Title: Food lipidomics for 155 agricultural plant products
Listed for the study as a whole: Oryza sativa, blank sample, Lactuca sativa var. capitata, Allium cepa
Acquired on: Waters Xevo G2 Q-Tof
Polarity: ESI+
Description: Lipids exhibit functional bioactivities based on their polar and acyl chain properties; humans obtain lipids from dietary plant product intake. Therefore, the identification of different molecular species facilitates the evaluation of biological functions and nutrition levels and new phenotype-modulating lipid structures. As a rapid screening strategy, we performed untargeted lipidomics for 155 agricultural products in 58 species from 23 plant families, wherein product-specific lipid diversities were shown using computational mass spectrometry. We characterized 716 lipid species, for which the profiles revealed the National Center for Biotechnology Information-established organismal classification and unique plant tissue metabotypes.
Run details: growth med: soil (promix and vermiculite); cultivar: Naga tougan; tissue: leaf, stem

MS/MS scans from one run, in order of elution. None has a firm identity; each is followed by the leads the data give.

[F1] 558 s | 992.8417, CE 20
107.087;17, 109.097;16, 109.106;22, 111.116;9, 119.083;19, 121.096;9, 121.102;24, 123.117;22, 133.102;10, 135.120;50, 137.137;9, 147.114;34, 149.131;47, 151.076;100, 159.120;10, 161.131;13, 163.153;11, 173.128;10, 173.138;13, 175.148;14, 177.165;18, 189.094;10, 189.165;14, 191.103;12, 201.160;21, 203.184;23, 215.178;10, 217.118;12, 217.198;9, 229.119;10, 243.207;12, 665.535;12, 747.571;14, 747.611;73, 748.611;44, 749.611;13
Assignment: Small ions: 123.117 C9H15+.

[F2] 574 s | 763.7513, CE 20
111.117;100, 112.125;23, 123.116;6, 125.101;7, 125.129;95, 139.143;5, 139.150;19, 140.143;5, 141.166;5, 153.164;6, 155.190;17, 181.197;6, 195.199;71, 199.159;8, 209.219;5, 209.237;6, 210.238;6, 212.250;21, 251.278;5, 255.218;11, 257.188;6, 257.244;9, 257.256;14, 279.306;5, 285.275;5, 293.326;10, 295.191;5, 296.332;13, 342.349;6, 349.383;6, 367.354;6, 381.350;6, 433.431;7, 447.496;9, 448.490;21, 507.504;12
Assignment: Small ions: 153.164 C11H21+, 111.117 C8H15+.

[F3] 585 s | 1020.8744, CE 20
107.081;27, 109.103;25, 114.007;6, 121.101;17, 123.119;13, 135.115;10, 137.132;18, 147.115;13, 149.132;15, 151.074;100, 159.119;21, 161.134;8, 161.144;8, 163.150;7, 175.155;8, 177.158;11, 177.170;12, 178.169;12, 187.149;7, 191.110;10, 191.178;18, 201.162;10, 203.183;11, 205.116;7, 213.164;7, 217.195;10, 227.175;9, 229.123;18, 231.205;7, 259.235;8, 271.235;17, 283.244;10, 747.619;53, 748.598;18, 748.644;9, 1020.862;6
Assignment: Small ions: 149.132 C11H17+, 137.132 C10H17+.

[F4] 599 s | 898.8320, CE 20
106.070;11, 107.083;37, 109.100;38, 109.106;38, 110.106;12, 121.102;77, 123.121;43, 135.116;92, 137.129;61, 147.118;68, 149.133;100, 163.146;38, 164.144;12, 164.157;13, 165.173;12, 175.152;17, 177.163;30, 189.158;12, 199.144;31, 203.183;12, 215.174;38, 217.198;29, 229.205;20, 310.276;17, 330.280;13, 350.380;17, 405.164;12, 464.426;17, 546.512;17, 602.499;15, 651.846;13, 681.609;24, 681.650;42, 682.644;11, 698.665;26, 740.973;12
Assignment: Small ions: 164.144 C11H18N+, 149.133 C11H17+, 135.116 C10H15+.

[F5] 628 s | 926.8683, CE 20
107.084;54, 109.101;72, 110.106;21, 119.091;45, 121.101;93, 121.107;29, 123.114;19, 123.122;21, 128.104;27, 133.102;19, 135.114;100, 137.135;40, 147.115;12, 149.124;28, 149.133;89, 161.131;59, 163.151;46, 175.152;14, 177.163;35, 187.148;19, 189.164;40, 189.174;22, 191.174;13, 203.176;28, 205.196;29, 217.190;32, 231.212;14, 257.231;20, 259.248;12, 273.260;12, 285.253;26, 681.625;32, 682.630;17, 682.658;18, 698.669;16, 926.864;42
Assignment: Small ions: 133.102 C10H13+, 109.101 C8H13+.

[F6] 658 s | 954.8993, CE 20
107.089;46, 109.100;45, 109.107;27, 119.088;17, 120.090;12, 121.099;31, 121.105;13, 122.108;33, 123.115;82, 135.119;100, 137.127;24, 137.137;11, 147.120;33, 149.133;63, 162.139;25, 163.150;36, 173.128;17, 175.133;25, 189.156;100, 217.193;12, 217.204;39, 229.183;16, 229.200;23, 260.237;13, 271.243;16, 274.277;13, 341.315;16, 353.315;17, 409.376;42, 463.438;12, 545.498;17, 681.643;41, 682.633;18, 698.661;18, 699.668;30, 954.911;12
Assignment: Small ions: 149.133 C11H17+.
